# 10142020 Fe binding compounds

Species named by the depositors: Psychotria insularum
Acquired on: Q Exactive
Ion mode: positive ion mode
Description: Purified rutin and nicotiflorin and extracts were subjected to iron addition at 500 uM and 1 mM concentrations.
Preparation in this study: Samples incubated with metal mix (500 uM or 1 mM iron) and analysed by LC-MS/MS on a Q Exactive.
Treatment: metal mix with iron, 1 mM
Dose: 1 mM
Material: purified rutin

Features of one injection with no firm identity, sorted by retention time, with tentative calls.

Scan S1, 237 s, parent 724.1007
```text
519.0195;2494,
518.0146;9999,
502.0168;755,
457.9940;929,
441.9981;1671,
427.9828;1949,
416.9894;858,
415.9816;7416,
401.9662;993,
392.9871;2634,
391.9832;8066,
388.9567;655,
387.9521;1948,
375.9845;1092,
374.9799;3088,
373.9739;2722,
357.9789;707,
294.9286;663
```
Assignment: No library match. Candidate ion formulas, none certain: C21H32N3O21P2+ 0.52. Top candidate: [M+H]+ of C21H31N3O21P2. Under C21H32N3O21P2+: assigned ions: 502.0168 C14H18NO15P2+, 416.9894 C9H9N2O17+.

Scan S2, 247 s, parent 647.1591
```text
647.1594;9999 C28H32NaO16+ precursor,
478.0662;529,
476.7791;600,
338.0404;781 C16H11NaO7+•,
331.0992;2966 C21H15O4+,
191.1288;599 C9H19O4+
```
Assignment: Likely isorhamnetin-3-O-rutinoside, COc1cc(-c2oc3cc(O)cc(O)c3c(=O)c2OC2OC(COC3OC(C)C(O)C(O)C3O)C(O)C(O)C2O)ccc1O or a close isomer (C28H32O16, [M+Na]+). Class: Flavonoids.
Candidates for C28H32O16 [M+Na]+, with the chance of each: COc1cc(-c2oc3cc(O)cc(O)c3c(=O)c2OCC2OC(OC3OC(C)C(O)C(O)C3O)C(O)C(O)C2O)ccc1O 0.30; isorhamnetin-3-O-rutinoside, COc1cc(-c2oc3cc(O)cc(O)c3c(=O)c2OC2OC(COC3OC(C)C(O)C(O)C3O)C(O)C(O)C2O)ccc1O 0.15; Isorhamnetin 3-O-neohesperidoside, COc1cc(-c2oc3cc(O)cc(O)c3c(=O)c2OC2OC(CO)C(O)C(O)C2OC2OC(C)C(O)C(O)C2O)ccc1O 0.11; COc1cc(-c2oc3cc(O)cc(O)c3c(=O)c2OC2OC(CO)C(OC3OC(C)C(O)C(O)C3O)C(O)C2O)ccc1O 0.08; COc1cc(-c2oc3cc(O)cc(O)c3c(=O)c2O)ccc1OC1OC(CO)C(O)C(O)C1OC1OC(C)C(O)C(O)C1O 0.03; none of these 0.33

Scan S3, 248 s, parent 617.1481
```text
617.1483;9999 C27H30NaO15+ precursor,
594.0468;510,
557.0978;580,
331.1008;1686 C12H20NaO9+,
308.0306;803 C15H9NaO6+•,
252.2897;467,
233.0366;441,
191.1626;424
```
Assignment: [M+Na]+ of C27H30O15; a weak lead is kaempferol-3-O-rutinoside, CC1OC(OCC2OC(Oc3c(-c4ccc(O)cc4)oc4cc(O)cc(O)c4c3=O)C(O)C(O)C2O)C(O)C(O)C1O or something close to it. Class: Flavonoids.
Candidates for C27H30O15 [M+Na]+, with the chance of each: kaempferol-3-O-rutinoside, CC1OC(OCC2OC(Oc3c(-c4ccc(O)cc4)oc4cc(O)cc(O)c4c3=O)C(O)C(O)C2O)C(O)C(O)C1O 0.48; kaempfenol-3-rham(4)-gluc, CC1OC(OC2C(CO)OC(Oc3c(-c4ccc(O)cc4)oc4cc(O)cc(O)c4c3=O)C(O)C2O)C(O)C(O)C1O 0.07; Datiscetin-3-O-rutinoside, CC1OC(OCC2OC(Oc3c(-c4ccccc4O)oc4cc(O)cc(O)c4c3=O)C(O)C(O)C2O)C(O)C(O)C1O 0.07; Kaempferol-7-O-neohesperidoside, CC1OC(OC2C(Oc3c(-c4ccc(O)cc4)oc4cc(O)cc(O)c4c3=O)OC(CO)C(O)C2O)C(O)C(O)C1O 0.05; Multiflorin B, CC1OC(Oc2c(-c3ccc(O)cc3)oc3cc(O)cc(O)c3c2=O)C(O)C(O)C1OC1OC(CO)C(O)C(O)C1O 0.03; none of these 0.30

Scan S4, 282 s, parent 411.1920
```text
411.1921;446 C23H27N2O5+ precursor,
313.3288;186,
313.2967;185,
313.2399;144,
265.1548;2348 C14H21N2O3+,
261.1246;207,
248.1283;464 C14H18NO3+ from *CCCCNC(=O)C=Cc1ccc(O)c(OC)c1,
235.1444;2976 C13H19N2O2+ from *NCCCCNC(=O)C=Cc1ccc(O)cc1,
218.1176;603 C13H16NO2+ from *CCCCNC(=O)C=Cc1ccc(O)cc1,
177.0549;9999 C10H9O3+ feruloyl acylium,
147.0442;3840 C9H7O2+ coumaroyl acylium,
145.0286;2411 C9H5O2+,
119.0501;166,
117.0342;282,
115.0874;101,
89.1082;366
```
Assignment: Likely COc1cc(C=CC(=O)NCCCCNC(=O)C=Cc2ccc(O)cc2)ccc1O (C23H26N2O5, [M+H]+). Class: Cinnamic acids and derivatives.
Candidates for C23H26N2O5 [M+H]+, with the chance of each: COc1cc(C=CC(=O)NCCCCNC(=O)C=Cc2ccc(O)cc2)ccc1O 0.73; Coumaroyl feruloylputrescine, COc1cc(C=CC(=O)N(CCCCN)C(=O)C=Cc2ccc(O)cc2)ccc1O 0.04; none of these 0.23

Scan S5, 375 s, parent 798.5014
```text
425.3782;9862 C30H49O+,
407.3661;4199,
205.1953;3523 C15H25+,
203.1801;2450 C15H23+,
191.1795;2776 C14H23+,
177.1644;3462 C13H21+,
163.0605;7699 C6H11O5+,
159.0285;2607 C6H7O5+,
145.0498;5590 C6H9O4+,
141.0184;9999 C6H5O4+,
137.1330;2607 C10H17+,
127.0392;3960 C6H7O3+,
123.1170;2761 C9H15+,
109.1015;2734 C8H13+,
97.0289;3462 C5H5O2+,
95.0862;3603 C7H11+,
91.0394;3938 C3H7O3+,
85.0292;4704 C4H5O2+
```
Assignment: [M+NH4]+ of C42H68O13; a weak lead is CC1(C)CCC2(C)C(O)CC3(C)C(=CCC4C5(C)CCC(OC6OC(C(=O)O)C(O)C(O)C6OC6OC(CO)C(O)C(O)C6O)C(C)(C)C5CCC43C)C2C1 or something close to it. Class: Prenol lipids.
Candidates for C42H68O13 [M+NH4]+, with the chance of each: Azukisaponin I, CC1(C)CC(O)C2(C)CCC3(C)C(=CCC4C5(C)CCC(OC6OC(C(=O)O)C(O)C(O)C6OC6OC(CO)C(O)C(O)C6O)C(C)(C)C5CCC43C)C2C1 0.20; CC1(C)CCC2(C)C(O)CC3(C)C(=CCC4C5(C)CCC(OC6OC(C(=O)O)C(O)C(O)C6OC6OC(CO)C(O)C(O)C6O)C(C)(C)C5CCC43C)C2C1 0.05; CC1(C)CCC2(CO)CCC3(C)C(=CCC4C5(C)CCC(OC6OC(C(=O)O)C(O)C(OC7OC(CO)C(O)C(O)C7O)C6O)C(C)(C)C5CCC43C)C2C1 (in silico) 0.03; none of these 0.72

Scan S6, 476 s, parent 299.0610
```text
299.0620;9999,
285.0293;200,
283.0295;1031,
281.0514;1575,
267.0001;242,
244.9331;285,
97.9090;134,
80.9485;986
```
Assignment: Likely siloxane background ion.

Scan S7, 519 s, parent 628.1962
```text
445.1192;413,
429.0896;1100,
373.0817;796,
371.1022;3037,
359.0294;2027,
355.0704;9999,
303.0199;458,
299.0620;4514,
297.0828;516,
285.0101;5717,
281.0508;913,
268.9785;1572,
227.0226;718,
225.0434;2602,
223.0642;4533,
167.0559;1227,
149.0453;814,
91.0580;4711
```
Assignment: Likely siloxane background ion.

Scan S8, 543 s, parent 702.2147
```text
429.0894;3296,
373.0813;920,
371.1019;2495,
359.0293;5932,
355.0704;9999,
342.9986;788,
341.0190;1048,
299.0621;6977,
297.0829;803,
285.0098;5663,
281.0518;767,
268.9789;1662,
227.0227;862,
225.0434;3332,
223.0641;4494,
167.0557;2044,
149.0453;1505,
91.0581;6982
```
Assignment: Likely siloxane background ion.

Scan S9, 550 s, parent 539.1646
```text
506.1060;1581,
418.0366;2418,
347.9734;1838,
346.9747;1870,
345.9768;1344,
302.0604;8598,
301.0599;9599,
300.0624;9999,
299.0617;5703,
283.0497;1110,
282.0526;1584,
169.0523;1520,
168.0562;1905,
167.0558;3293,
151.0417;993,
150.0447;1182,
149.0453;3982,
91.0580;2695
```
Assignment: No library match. Formula: undetermined. Fragments with one fitting formula: 168.0562 C10H6N3+.
